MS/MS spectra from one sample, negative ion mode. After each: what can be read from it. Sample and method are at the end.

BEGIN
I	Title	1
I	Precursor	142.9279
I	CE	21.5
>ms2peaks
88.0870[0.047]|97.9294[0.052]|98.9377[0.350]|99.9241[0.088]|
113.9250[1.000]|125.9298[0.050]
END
Reads as inorganic or metal-containing ion. (p = 0.80). Retention time: 415 s.

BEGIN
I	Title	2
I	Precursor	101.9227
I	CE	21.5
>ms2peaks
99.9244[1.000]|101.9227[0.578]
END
Reads as inorganic or metal-containing ion. This scan alone may not settle the call. (p = 0.78) The spectrum may be mixed. Retention time: 415 s.

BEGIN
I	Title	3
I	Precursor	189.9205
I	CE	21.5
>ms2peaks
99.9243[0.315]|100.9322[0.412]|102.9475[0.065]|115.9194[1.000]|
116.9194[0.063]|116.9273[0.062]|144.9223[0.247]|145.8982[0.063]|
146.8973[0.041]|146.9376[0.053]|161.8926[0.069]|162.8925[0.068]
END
Reads as inorganic or metal-containing ion. (p = 0.80). Retention time: 416 s.

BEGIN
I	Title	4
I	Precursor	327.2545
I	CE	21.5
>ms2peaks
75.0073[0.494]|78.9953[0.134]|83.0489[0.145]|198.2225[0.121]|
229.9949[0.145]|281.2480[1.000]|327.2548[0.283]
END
Composition C19H35O4-; not identified further. Retention time: 417 s.

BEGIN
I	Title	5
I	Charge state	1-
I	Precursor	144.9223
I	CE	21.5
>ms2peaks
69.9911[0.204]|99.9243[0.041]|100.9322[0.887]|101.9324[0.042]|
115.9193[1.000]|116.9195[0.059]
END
Reads as inorganic or metal-containing ion. (p = 0.80). Retention time: 418 s.

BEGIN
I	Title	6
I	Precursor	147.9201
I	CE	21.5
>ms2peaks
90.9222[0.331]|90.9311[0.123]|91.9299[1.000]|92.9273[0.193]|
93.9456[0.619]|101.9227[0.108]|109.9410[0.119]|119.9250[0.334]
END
Reads as inorganic or metal-containing ion. (p = 0.80). Retention time: 418 s.

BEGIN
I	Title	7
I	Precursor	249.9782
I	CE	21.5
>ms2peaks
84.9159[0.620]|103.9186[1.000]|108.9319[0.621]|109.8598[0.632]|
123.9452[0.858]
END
Reads as inorganic or metal-containing ion. (p = 0.65) The spectrum may be mixed. Retention time: 419 s.

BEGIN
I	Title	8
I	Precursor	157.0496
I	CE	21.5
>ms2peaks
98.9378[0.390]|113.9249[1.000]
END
Reads as inorganic or metal-containing ion. (p = 0.80) The spectrum may be mixed. Retention time: 419 s.

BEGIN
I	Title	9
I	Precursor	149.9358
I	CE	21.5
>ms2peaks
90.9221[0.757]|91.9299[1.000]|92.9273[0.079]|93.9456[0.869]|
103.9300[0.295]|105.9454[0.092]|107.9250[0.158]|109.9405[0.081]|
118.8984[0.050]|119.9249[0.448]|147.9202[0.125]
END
Reads as inorganic or metal-containing ion. (p = 0.80). Retention time: 419 s.

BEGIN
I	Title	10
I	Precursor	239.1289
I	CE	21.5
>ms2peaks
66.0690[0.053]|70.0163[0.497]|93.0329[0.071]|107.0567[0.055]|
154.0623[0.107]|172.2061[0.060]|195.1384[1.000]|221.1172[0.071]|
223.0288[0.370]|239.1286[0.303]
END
Best ion formula, uncertain: C13H19O4-. (p = 0.67). Retention time: 420 s.
Peak assignments: 195.1384 = C12H19O2- (loss of CO2) | 239.1286 = C13H19O4- (precursor)

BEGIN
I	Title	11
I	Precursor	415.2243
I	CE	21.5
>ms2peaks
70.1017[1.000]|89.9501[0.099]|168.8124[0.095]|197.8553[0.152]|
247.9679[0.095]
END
Best ion formula, uncertain: C23H31N2O5-. This ion alone may not settle the call. Some main peaks are unassigned, so the spectrum may be mixed. Retention time: 421 s.

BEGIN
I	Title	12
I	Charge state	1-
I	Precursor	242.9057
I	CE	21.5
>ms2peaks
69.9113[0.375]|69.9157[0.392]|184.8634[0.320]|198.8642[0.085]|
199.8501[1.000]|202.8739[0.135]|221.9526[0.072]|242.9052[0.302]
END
Reads as inorganic or metal-containing ion. (p = 0.80). Retention time: 422 s.

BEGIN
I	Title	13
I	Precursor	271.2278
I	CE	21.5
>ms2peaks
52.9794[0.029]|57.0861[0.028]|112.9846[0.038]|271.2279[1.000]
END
Best ion formula, uncertain: C16H31O3-. Retention time: 422 s.

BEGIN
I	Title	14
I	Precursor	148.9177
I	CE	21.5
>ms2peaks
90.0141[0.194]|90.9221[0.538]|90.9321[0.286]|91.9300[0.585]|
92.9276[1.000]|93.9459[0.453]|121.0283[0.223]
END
Reads as inorganic or metal-containing ion. (p = 0.80). Retention time: 423 s.

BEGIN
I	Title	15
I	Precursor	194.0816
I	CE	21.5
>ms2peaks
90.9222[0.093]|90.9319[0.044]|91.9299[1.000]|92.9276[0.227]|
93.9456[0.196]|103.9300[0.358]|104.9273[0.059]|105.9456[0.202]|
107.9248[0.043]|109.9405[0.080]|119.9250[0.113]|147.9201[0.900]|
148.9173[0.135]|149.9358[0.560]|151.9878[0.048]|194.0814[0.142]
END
Reads as inorganic or metal-containing ion. (p = 0.80) The spectrum may be mixed. Retention time: 423 s.

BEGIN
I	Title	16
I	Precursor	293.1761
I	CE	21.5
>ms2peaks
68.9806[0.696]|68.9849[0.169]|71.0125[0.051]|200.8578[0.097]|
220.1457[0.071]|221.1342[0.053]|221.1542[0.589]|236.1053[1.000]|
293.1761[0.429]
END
Composition C17H25O4-; not identified further. This scan alone may not settle the call. (p = 0.97). Retention time: 424 s.
Peak assignments: 221.1342 = C17H17- (loss of H8O4) | 221.1542 = C14H21O2- (loss of C3H4O2) | 236.1053 = C13H16O4-• | 293.1761 = C17H25O4- (precursor)

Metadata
Organism or sample type: Solanum lycopersicum
Instrument: Thermo Q Exactive Plus Orbitrap
Run details: extract: isopropanol/chloroform/methanol lipid extraction; method: C30 reversed phase, negative mode; treatment: hypoxia (48 h waterlogging); material: roots; strain: Moneymaker; chromatography: Reversed phase; Thermo Accucore C30 (150 x 2.1mm,2.6um)
Project: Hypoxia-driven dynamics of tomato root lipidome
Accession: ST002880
